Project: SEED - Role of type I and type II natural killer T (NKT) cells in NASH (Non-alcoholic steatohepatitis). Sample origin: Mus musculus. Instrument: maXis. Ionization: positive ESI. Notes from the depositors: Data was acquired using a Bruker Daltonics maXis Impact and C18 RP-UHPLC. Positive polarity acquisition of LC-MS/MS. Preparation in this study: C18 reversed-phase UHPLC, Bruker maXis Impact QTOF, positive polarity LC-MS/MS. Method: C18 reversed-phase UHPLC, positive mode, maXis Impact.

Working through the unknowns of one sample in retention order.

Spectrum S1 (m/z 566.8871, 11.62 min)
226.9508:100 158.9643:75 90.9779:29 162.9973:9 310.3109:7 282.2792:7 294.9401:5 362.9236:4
Likely inorganic or metal-containing ion.

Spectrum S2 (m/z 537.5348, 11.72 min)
282.2786:100[C18H36NO+] 299.3038:26 283.2831:25 281.2943:14[C18H37N2+] 300.3041:6 129.9864:6 537.5396:5[C34H69N2O2+ (precursor)] 162.9998:4 90.9777:3 265.9648:3
[M+H]+ of C34H68N2O2; a weak lead is N-[2-(hexadecanoylamino)ethyl]hexadecanamide, CCCCCCCCCCCCCCCC(=O)NCCNC(=O)CCCCCCCCCCCCCCC or something close to it. Class: Fatty Acyls.
Possible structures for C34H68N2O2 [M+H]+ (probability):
  N-[2-(hexadecanoylamino)ethyl]hexadecanamide, CCCCCCCCCCCCCCCC(=O)NCCNC(=O)CCCCCCCCCCCCCCC, p=0.68
  none of these, p=0.32

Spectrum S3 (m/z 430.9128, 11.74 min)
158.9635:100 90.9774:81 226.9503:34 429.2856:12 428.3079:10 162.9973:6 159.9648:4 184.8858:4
Probably not a sample metabolite as such: salt cluster ion, C6H6O12Na7+.

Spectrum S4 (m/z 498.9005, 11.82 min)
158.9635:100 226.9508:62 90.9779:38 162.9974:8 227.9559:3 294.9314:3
Probably not a sample metabolite as such: salt cluster ion, C7H3O10F6Na6+.

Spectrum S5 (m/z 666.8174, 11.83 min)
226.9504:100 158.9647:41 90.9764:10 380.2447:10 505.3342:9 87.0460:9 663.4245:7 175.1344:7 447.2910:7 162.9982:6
Likely inorganic or metal-containing ion.

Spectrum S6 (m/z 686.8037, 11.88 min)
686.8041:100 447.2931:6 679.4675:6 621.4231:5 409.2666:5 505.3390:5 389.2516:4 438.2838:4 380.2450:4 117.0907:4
Likely inorganic or metal-containing ion. A better scan would help confirm this.

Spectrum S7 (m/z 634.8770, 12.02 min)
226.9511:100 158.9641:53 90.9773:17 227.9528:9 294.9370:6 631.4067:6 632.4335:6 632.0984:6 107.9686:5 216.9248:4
Likely inorganic or metal-containing ion.

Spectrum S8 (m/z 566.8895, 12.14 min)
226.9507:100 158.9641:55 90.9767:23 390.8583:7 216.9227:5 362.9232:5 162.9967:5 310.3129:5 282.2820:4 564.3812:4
Likely inorganic or metal-containing ion.

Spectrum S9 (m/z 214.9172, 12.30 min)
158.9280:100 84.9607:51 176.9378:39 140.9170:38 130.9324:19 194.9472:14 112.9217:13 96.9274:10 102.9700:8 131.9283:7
Likely inorganic or metal-containing ion.

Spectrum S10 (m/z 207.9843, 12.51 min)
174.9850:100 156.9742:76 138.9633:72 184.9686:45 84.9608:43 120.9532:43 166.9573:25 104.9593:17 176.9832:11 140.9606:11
Likely inorganic or metal-containing ion.
